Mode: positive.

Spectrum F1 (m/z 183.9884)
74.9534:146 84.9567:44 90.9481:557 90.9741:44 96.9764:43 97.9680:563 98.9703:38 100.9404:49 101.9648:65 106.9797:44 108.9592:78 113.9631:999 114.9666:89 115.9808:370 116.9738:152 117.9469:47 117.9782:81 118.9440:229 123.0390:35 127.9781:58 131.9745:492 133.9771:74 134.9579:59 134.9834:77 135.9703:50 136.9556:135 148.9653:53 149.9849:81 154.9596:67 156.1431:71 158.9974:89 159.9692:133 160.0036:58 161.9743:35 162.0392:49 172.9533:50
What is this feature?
Likely inorganic or metal-containing ion. Retention 9.8 min.

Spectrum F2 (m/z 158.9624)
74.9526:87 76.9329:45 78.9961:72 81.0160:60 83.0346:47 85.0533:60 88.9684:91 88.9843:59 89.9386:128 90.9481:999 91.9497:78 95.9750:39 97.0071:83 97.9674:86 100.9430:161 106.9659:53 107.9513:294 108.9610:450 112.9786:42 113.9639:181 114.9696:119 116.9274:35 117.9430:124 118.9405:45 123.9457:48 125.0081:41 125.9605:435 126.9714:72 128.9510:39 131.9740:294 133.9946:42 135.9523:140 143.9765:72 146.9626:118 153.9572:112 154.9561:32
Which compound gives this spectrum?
Likely inorganic or metal-containing ion. Retention 9.8 min.

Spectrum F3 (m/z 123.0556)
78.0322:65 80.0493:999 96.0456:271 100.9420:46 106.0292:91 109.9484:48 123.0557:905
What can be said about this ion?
Likely Nicotinamide, NC(=O)c1cccnc1 (C6H6N2O, [M+H]+). Retention 9.8 min.
Peaks: m/z 80.0493 C5H6N+ loss of HNCO; m/z 96.0456 C5H6NO+ loss of HCN; m/z 106.0292 C6H4NO+ loss of NH3; m/z 123.0557 C6H7N2O+ precursor
Candidates for C6H6N2O [M+H]+, with the chance of each: Nicotinamide, NC(=O)c1cccnc1 (0.89); other (0.11)

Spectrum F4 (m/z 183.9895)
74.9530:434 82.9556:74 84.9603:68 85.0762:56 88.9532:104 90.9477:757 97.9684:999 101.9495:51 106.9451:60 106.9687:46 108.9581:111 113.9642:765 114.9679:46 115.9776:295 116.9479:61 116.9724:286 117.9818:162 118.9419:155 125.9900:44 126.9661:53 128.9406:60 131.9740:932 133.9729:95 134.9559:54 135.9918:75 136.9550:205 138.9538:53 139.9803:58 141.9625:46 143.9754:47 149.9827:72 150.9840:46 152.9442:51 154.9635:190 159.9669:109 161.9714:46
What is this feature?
Likely inorganic or metal-containing ion. Retention 9.8 min.

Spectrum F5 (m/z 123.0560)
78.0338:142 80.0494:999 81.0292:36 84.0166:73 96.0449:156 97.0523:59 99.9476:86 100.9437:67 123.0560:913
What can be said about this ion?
Likely Nicotinamide, NC(=O)c1cccnc1 (C6H6N2O, [M+H]+). Retention 9.9 min.
Peaks: m/z 78.0338 C5H4N+ loss of CH3NO; m/z 80.0494 C5H6N+ loss of HNCO; m/z 96.0449 C5H6NO+ loss of HCN; m/z 123.0560 C6H7N2O+ precursor
Candidates for C6H6N2O [M+H]+, with the chance of each: Nicotinamide, NC(=O)c1cccnc1 (0.88); other (0.12)

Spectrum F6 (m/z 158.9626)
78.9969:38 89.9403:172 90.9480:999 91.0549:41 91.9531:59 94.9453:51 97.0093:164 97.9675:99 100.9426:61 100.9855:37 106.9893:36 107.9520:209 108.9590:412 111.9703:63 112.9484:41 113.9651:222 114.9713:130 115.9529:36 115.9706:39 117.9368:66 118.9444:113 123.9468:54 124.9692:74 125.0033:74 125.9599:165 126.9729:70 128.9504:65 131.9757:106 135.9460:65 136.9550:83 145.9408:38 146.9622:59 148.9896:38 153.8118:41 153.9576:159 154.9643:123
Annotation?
Likely inorganic or metal-containing ion. Retention 9.9 min.

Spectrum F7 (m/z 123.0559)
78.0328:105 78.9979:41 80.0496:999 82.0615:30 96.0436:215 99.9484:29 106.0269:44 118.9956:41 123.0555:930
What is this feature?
Likely Nicotinamide, NC(=O)c1cccnc1 (C6H6N2O, [M+H]+). Retention 9.9 min.
Peaks: m/z 80.0496 C5H6N+ loss of HNCO; m/z 96.0436 C5H6NO+ loss of HCN; m/z 123.0555 C6H7N2O+ precursor
Candidates for C6H6N2O [M+H]+, with the chance of each: Nicotinamide, NC(=O)c1cccnc1 (0.89); other (0.11)

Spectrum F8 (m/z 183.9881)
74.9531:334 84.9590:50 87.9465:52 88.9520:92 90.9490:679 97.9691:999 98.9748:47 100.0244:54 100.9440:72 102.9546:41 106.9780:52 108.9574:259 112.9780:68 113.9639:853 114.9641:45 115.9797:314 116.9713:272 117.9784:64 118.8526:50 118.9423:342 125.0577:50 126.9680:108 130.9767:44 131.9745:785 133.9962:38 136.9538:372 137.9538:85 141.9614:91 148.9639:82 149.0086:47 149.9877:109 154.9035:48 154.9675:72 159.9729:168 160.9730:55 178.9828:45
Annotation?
Likely inorganic or metal-containing ion. Retention 9.9 min.

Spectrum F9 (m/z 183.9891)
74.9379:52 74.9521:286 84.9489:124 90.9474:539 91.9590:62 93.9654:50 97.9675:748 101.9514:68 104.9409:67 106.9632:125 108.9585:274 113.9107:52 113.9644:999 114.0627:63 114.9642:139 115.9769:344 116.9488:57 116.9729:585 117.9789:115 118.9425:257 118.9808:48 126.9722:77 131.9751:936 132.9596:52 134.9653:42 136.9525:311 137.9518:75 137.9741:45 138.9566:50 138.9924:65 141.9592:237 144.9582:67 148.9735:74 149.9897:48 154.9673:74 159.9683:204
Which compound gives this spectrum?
Likely inorganic or metal-containing ion. Retention 9.9 min.

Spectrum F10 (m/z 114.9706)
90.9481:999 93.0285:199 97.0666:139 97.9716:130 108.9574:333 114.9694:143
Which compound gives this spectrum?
Likely inorganic or metal-containing ion. Retention 9.9 min.

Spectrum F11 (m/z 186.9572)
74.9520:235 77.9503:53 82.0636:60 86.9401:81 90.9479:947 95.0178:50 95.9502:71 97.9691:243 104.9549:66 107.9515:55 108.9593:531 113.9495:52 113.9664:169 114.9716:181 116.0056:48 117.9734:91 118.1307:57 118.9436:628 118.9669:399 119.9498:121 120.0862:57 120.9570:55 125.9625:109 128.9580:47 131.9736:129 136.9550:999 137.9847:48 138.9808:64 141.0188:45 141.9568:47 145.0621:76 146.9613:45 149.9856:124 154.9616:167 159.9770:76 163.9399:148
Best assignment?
Likely inorganic or metal-containing ion. Retention 10.0 min.

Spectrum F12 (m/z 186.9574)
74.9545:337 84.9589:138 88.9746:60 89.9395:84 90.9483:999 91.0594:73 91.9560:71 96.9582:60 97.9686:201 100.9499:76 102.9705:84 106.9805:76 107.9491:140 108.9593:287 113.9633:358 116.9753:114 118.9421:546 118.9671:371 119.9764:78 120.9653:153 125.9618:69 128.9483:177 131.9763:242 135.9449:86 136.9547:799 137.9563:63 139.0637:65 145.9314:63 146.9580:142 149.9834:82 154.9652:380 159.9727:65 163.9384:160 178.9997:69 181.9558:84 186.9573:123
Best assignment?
Likely inorganic or metal-containing ion. Retention 10.0 min.

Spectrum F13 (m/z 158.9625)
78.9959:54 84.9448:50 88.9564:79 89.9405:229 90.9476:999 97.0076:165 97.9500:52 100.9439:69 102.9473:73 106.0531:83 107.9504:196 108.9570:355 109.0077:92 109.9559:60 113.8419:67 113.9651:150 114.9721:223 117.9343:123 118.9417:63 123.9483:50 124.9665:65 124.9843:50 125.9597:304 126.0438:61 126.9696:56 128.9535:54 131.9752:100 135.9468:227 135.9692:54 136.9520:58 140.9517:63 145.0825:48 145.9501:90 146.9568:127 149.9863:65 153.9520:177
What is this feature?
Likely inorganic or metal-containing ion. Retention 10.0 min.

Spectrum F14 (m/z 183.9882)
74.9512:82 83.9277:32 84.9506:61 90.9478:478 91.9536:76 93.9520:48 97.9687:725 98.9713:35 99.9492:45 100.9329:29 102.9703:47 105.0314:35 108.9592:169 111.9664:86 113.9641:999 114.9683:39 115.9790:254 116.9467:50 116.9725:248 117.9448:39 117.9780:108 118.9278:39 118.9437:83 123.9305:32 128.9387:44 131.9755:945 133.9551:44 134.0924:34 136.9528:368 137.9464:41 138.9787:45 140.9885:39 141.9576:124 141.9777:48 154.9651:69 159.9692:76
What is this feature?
Likely inorganic or metal-containing ion. Retention 10.0 min.

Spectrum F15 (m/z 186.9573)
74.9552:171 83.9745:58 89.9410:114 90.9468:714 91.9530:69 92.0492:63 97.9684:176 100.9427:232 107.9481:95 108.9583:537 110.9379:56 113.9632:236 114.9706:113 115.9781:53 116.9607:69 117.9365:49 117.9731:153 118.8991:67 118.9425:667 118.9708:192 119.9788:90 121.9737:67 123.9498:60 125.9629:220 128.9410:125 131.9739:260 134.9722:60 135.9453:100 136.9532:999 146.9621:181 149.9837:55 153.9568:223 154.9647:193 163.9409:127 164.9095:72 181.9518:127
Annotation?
Likely inorganic or metal-containing ion. Retention 10.0 min.

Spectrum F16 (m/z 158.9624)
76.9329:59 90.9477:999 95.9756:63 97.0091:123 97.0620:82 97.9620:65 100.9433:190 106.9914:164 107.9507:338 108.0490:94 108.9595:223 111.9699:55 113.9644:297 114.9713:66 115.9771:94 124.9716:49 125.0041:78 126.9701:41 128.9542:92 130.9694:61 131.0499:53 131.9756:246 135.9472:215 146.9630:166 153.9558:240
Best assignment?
Likely inorganic or metal-containing ion. Retention 10.0 min.

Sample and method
Acquired on: maXis
Sample metadata: run type: blank
Title: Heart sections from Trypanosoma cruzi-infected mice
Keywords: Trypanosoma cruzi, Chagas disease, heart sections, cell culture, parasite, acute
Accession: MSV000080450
